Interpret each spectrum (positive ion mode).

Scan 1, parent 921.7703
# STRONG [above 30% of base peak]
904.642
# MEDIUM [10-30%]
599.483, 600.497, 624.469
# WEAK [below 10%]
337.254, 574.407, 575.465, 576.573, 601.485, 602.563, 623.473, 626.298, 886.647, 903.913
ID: Tentative composition C59H102NO6+. The selected precursor is its M+1 isotope peak. It comes off at 22.0 min.

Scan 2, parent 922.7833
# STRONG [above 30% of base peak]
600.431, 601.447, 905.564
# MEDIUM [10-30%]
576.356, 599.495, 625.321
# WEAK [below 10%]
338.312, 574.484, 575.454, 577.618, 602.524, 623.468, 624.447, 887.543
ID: Tentative composition C59H104NO6+. Some main peaks are unassigned, so the spectrum may be mixed. It comes off at 22.0 min.

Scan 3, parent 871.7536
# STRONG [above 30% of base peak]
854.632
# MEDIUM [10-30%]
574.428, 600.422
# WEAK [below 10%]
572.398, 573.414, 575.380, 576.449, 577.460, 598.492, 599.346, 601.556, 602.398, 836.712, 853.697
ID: Tentative composition C55H100NO6+. The selected precursor is its M+1 isotope peak. It comes off at 22.1 min.

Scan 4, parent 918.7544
# STRONG [above 30% of base peak]
573.414 [C35H57O6+], 901.622
# MEDIUM [10-30%]
311.185 [C17H27O5+], 597.421 [C37H57O6+], 599.415, 621.393, 623.441, 647.441
# WEAK [below 10%]
293.173 [C17H25O4+], 313.249, 337.223, 575.439, 645.380, 883.661
ID: Tentative composition C59H100NO6+. This scan alone may not settle the call. (p = 0.79). It comes off at 22.1 min.

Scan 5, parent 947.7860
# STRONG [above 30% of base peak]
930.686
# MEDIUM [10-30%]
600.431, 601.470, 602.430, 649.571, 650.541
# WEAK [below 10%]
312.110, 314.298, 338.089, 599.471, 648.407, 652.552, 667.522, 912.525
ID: Tentative composition C61H104NO6+. The selected precursor is its M+1 isotope peak. (p = 0.72). It comes off at 22.2 min.

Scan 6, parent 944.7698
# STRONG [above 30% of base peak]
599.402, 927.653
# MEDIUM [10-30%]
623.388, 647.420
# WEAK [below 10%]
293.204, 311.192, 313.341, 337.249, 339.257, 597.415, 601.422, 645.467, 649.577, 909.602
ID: Tentative composition C61H102NO6+. Some main peaks are unassigned, so the spectrum may be mixed. It comes off at 22.3 min.

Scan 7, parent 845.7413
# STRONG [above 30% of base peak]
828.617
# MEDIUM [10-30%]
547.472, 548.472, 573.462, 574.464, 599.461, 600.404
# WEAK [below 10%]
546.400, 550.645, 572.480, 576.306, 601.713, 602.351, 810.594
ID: Tentative composition C53H98NO6+. The selected precursor is its M+1 isotope peak. It comes off at 22.4 min.

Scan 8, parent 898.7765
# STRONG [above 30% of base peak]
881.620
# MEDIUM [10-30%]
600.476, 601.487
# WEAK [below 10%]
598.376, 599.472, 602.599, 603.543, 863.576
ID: Tentative composition C57H102NO6+. The selected precursor is its M+2 isotope peak. It comes off at 22.4 min.

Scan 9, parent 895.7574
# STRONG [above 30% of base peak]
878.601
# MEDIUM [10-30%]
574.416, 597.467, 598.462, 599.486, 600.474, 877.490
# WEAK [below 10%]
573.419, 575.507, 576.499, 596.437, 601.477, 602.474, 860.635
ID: Tentative composition C57H100NO6+. The selected precursor is its M+1 isotope peak. It comes off at 22.5 min.

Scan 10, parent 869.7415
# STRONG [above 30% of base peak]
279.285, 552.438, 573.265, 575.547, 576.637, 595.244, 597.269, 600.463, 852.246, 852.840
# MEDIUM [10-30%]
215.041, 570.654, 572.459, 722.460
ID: Tentative composition C55H98NO6+. The selected precursor is its M+1 isotope peak. It comes off at 22.6 min.

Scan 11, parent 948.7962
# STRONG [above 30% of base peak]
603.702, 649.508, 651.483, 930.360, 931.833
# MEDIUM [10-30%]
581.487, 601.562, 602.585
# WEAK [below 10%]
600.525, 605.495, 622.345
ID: Tentative composition C61H106NO6+. This scan alone may not settle the call. It comes off at 22.7 min.

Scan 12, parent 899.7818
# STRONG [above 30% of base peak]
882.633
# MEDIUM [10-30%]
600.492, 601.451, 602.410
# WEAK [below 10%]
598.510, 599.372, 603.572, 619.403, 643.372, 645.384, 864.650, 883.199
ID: Tentative composition C57H104NO6+. The selected precursor is its M+1 isotope peak. It comes off at 22.8 min.

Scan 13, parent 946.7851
# STRONG [above 30% of base peak]
601.445 [C37H61O6+], 929.660
# MEDIUM [10-30%]
599.416, 647.400, 649.491
# WEAK [below 10%]
293.231 [C15H33O5+], 311.190, 313.257, 319.274, 337.199 [C19H29O5+], 339.244, 603.572, 625.465, 911.606
ID: Tentative composition C61H104NO6+. Likely class: Glycerolipids. (p = 0.75). It comes off at 22.8 min.

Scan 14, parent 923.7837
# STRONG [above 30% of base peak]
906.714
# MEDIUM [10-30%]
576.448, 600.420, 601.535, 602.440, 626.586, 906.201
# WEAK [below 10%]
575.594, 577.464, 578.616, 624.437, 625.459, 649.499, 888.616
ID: Tentative composition C59H104NO6+. The selected precursor is its M+1 isotope peak. It comes off at 22.8 min.

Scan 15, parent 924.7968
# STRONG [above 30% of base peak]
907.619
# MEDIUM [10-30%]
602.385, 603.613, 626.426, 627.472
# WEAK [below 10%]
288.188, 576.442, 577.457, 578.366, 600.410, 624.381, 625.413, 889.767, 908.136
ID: Tentative composition C59H104NO6+. The selected precursor is its M+2 isotope peak. It comes off at 22.9 min.

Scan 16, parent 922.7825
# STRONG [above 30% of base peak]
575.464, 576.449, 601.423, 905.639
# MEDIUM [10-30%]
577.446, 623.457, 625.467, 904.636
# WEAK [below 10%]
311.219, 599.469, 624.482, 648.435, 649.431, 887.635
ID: Tentative composition C59H104NO6+. Some main peaks are unassigned, so the spectrum may be mixed. It comes off at 23.1 min.

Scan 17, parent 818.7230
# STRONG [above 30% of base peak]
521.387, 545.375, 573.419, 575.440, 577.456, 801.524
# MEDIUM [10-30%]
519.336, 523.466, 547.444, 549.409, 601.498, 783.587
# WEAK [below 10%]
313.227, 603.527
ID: Tentative composition C51H96NO6+. Some main peaks are unassigned, so the spectrum may be mixed. It comes off at 23.2 min.

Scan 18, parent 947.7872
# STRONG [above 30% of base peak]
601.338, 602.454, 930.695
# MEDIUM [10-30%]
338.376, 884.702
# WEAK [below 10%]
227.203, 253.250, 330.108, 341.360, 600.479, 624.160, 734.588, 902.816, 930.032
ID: Tentative composition C61H104NO6+. The selected precursor is its M+1 isotope peak. (p = 0.66). It comes off at 23.2 min.

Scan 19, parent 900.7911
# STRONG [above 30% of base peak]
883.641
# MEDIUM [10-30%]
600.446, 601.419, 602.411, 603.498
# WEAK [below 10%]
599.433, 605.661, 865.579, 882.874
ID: Tentative composition C57H104NO6+. The selected precursor is its M+2 isotope peak. It comes off at 23.2 min.

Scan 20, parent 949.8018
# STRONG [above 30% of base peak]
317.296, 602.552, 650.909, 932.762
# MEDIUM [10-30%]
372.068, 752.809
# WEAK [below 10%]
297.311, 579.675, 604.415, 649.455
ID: Tentative composition C61H106NO6+. The selected precursor is its M+1 isotope peak. (p = 0.63). It comes off at 23.3 min.

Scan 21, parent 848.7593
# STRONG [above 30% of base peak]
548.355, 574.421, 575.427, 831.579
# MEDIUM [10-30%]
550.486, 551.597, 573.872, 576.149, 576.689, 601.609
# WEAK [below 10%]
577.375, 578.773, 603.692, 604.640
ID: Tentative composition C53H100NO6+. The selected precursor is its M+2 isotope peak. It comes off at 23.5 min.

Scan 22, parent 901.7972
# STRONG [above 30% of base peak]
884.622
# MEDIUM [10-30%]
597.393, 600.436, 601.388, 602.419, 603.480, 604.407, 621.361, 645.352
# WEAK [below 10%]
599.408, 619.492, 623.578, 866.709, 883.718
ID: Tentative composition C56H105N2O6+. This ion alone may not settle the call. Some main peaks are unassigned, so the spectrum may be mixed. It comes off at 23.5 min.

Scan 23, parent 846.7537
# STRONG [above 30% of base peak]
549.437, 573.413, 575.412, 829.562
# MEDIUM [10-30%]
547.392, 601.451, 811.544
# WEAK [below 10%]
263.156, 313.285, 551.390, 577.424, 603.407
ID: Tentative composition C53H100NO6+. This scan alone may not settle the call. Some main peaks are unassigned, so the spectrum may be mixed. It comes off at 23.8 min.

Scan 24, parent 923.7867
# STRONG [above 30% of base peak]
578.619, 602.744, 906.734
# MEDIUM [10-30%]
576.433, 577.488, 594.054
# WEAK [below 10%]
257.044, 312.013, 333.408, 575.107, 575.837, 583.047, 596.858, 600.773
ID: Tentative composition C59H104NO6+. The selected precursor is its M+1 isotope peak. It comes off at 23.9 min.

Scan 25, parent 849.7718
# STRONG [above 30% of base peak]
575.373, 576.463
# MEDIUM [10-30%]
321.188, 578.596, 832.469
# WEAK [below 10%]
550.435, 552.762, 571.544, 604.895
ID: Tentative composition C53H102NO6+. The selected precursor is its M+1 isotope peak. It comes off at 24.2 min.

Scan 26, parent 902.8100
# STRONG [above 30% of base peak]
601.492, 602.525, 603.499 [C38H67O5+], 885.656
# MEDIUM [10-30%]
604.475, 605.483 [C37H65O6+], 867.679
# WEAK [below 10%]
600.367, 629.541
ID: Tentative composition C57H108NO6+. This scan alone may not settle the call. (p = 0.72). It comes off at 24.3 min.

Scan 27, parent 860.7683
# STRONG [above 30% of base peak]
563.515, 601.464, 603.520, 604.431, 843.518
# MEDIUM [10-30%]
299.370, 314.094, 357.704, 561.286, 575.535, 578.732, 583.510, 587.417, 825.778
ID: Tentative composition C54H102NO6+. This scan alone may not settle the call. Some main peaks are unassigned, so the spectrum may be mixed. It comes off at 24.3 min.

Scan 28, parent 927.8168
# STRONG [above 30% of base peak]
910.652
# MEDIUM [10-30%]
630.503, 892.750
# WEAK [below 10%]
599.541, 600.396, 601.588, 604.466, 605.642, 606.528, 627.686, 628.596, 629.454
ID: Tentative composition C59H108NO6+. The selected precursor is its M+1 isotope peak. It comes off at 24.5 min.

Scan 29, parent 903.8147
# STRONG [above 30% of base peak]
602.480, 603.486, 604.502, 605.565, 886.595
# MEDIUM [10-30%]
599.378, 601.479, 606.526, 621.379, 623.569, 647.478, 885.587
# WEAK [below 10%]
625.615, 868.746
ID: Tentative composition C57H108NO6+. The selected precursor is its M+1 isotope peak. It comes off at 24.5 min.

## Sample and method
Species: Mus musculus
Instrument: LTQ-FT Thermo Scientific
Genotype: wild type
Method: TG positive mode LC-MS, LTQ ion trap
Material: hepatocyte lipid droplets
Treatment: fasted, normal chow diet
Project: MetaboLights MTBLS26 - GNPS Lipidomic analysis of lipid droplets from murine hepatocytes reveals distinct signatures for nutritional stress.
